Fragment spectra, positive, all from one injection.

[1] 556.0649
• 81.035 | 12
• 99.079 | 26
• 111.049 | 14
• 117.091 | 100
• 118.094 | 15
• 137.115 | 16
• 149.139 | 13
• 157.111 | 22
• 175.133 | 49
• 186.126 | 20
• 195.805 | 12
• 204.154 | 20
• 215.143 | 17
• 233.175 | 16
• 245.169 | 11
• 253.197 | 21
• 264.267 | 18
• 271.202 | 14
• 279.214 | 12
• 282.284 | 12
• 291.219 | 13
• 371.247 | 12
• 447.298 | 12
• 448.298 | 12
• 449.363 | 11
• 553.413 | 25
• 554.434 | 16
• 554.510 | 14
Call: Fragments with one fitting formula: 149.139 C5H17N4O+, 117.091 C6H13O2+. Formula: undetermined. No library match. Observed at 8.8 min.

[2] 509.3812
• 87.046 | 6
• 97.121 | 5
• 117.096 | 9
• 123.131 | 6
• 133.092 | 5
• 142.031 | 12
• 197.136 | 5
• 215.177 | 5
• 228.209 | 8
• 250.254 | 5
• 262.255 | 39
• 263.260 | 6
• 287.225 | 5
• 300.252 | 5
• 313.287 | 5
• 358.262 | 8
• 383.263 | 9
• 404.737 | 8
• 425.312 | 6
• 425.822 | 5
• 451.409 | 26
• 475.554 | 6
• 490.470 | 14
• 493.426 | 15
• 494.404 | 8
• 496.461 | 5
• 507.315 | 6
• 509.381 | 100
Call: Best ion formula, uncertain: C28H54NaO6+. Another ion of the same compound would help confirm this. Observed at 8.8 min.

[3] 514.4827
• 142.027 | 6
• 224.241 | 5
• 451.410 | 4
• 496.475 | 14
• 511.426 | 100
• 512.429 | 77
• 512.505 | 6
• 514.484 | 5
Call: Best ion formula, uncertain: C31H64NO4+. Much of the strong signal is not assigned to this ion. Observed at 8.8 min.

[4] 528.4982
• 97.101 | 5 "C7H13+"
• 110.108 | 5
• 177.105 | 5
• 199.164 | 5
• 207.130 | 6
• 226.254 | 10
• 238.254 | 24
• 239.260 | 9
• 252.267 | 10
• 256.264 | 33 "C16H34NO+"
• 257.271 | 16
• 298.276 | 6
• 325.206 | 5
• 327.215 | 6
• 357.169 | 5
• 386.383 | 12
• 458.400 | 7
• 459.411 | 7
• 468.448 | 5
• 474.477 | 5
• 492.478 | 9 "C32H62NO2+ (2 H2O lost)"
• 509.877 | 7
• 510.402 | 8
• 510.488 | 88 "C32H64NO3+ (H2O lost)"
• 511.490 | 22
• 512.497 | 12
• 525.466 | 6
• 528.502 | 100 "precursor"
Call: Likely the lipid Cer 32:0;O3 (C32H65NO4, [M+H]+). (p = 0.75). Observed at 8.8 min.

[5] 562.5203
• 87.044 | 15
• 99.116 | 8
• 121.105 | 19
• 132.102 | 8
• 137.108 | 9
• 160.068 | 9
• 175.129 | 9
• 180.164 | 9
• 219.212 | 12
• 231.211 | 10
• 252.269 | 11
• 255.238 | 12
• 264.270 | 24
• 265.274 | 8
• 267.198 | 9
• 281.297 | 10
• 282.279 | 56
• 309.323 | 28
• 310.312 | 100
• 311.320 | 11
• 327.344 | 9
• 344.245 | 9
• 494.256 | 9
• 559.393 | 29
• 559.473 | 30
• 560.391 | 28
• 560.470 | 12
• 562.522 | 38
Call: Best ion formula, uncertain: C36H68NO3+. Observed at 8.9 min.

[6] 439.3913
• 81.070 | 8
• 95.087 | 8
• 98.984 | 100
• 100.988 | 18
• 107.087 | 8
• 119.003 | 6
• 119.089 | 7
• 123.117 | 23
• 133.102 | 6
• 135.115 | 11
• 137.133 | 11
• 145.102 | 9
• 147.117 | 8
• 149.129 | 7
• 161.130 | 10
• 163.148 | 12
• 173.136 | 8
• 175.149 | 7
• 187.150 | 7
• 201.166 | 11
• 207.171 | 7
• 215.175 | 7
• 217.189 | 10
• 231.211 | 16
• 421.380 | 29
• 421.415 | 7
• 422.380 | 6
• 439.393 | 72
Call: Fragments with one fitting formula: 147.117 C11H15+, 145.102 C11H13+, 137.133 C10H17+, 123.117 C9H15+, 81.070 C6H9+. Candidate ion formulas, none certain: C29H52NaO+ (score 0.17, explains 54%). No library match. Observed at 8.9 min.

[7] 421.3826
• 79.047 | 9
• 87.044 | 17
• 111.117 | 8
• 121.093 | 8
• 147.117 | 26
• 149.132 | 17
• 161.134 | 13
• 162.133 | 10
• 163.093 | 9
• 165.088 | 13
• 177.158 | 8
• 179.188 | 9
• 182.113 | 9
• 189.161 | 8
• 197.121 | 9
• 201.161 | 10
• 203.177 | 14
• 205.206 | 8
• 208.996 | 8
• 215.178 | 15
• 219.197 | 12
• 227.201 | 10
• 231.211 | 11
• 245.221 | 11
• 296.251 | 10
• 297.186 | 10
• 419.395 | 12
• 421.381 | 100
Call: Fragments with one fitting formula: 147.117 C11H15+, 111.117 C8H15+, 87.044 C4H7O2+. Formula: undetermined. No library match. Observed at 8.9 min.

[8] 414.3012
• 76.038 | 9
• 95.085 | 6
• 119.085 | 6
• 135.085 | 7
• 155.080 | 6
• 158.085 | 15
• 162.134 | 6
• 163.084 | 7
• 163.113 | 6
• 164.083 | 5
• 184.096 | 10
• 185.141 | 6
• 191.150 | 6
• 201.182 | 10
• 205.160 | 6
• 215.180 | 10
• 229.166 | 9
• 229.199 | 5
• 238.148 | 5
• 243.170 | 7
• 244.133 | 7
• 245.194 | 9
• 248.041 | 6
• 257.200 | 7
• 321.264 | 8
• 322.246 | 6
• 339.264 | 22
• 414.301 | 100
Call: Best ion formula, uncertain: C26H40NO3+. A better scan would help confirm this. Observed at 8.9 min.

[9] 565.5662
• 117.091 | 17 "C6H13O2+"
• 175.134 | 10
• 233.174 | 6
• 281.293 | 15
• 282.280 | 62 "C18H36NO+"
• 283.283 | 13
• 299.306 | 25 "C18H39N2O+"
• 309.326 | 15 "C20H41N2+"
• 310.311 | 70 "C20H40NO+"
• 311.316 | 17
• 312.319 | 3
• 327.334 | 14
• 563.390 | 3
• 565.569 | 100 "precursor"
Call: [M+H]+ of C36H72N2O2; probably N-[2-(hexadecanoylamino)ethyl]octadecanamide, CCCCCCCCCCCCCCCCCC(=O)NCCNC(=O)CCCCCCCCCCCCCCC or a near isomer. Class: Fatty Acyls. (p = 0.77). Observed at 8.9 min.
Candidates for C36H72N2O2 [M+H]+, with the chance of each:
  N-[2-(hexadecanoylamino)ethyl]octadecanamide, CCCCCCCCCCCCCCCCCC(=O)NCCNC(=O)CCCCCCCCCCCCCCC: 77%
  other: 23%

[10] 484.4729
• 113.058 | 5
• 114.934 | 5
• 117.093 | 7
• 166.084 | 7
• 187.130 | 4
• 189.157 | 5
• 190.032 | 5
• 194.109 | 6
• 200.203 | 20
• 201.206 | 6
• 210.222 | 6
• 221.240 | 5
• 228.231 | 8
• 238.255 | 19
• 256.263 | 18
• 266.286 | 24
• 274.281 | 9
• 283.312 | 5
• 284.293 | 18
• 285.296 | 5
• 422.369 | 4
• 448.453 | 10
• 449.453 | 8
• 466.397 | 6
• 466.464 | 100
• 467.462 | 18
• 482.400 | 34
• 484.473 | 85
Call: Likely formula C30H61NO3 ([M+H]+, ion C30H62NO3+). Observed at 8.9 min.

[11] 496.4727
• 81.069 | 5 "C6H9+"
• 87.047 | 5
• 98.984 | 46
• 109.103 | 5
• 119.058 | 8
• 173.134 | 5 "C13H17+"
• 224.235 | 11
• 236.176 | 5
• 236.238 | 100 "C16H30N+"
• 237.241 | 11
• 254.247 | 26 "C16H32NO+"
• 264.269 | 12 "C18H34N+"
• 267.175 | 9
• 278.292 | 6
• 281.250 | 6
• 291.827 | 5
• 435.359 | 12
• 448.456 | 7
• 449.453 | 6
• 456.419 | 6
• 459.369 | 6
• 460.441 | 9
• 478.462 | 75 "C31H60NO2+ (H2O lost)"
• 479.323 | 6
• 479.467 | 28
• 493.537 | 8
• 494.263 | 5
• 494.562 | 9
Call: Likely the lipid Cer 31:1;O2 (C31H61NO3, [M+H]+). (p = 0.75). Observed at 9.0 min.

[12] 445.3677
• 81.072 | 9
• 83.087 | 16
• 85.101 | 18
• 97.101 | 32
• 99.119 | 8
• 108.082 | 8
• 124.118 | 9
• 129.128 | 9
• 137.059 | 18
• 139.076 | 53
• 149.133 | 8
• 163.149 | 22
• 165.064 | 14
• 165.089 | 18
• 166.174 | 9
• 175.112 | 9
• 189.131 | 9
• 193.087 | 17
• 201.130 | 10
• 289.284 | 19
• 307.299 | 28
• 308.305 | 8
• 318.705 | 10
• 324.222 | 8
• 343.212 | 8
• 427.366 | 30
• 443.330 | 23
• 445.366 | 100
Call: Best ion formula, uncertain: C29H49O3+. Observed at 9.0 min.

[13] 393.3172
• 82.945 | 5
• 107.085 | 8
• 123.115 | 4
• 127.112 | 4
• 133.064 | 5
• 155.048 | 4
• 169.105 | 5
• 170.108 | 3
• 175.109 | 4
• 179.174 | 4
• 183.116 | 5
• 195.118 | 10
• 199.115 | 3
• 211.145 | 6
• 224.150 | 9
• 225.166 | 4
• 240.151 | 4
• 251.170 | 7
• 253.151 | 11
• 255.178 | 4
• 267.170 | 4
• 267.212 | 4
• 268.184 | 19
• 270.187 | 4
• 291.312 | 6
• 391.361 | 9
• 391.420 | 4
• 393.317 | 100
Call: Fragments with one fitting formula: 127.112 C8H15O+, 107.085 C8H11+. Formula: undetermined. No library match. Observed at 9.0 min.

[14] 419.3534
• 125.060 | 5 "C7H9O2+"
• 153.055 | 100 "C8H9O3+"
• 419.353 | 71 "precursor"
Call: Likely formula C27H46O3 ([M+H]+, ion C27H47O3+). A better scan would help confirm this. (p = 0.76). Observed at 9.0 min.

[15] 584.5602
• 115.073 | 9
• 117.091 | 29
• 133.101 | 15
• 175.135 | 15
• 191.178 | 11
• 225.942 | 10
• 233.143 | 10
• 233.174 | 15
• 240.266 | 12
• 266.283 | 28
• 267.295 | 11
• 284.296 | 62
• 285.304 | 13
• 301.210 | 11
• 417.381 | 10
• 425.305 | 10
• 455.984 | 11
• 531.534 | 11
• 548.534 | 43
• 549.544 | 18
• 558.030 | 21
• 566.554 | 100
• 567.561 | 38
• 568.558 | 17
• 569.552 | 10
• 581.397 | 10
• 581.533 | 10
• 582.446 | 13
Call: Best ion formula, uncertain: C36H74NO4+. Observed at 9.0 min.

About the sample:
Sample origin: Homo sapiens
MS platform: maXis
Study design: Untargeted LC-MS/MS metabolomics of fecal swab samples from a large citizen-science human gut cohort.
Sample metadata: extract: 90% ethanol, resuspended in 50% methanol; material: feces; clinical group: unhealthy (not otherwise specified)
Dataset: AmericanGut3K dataset
Accession: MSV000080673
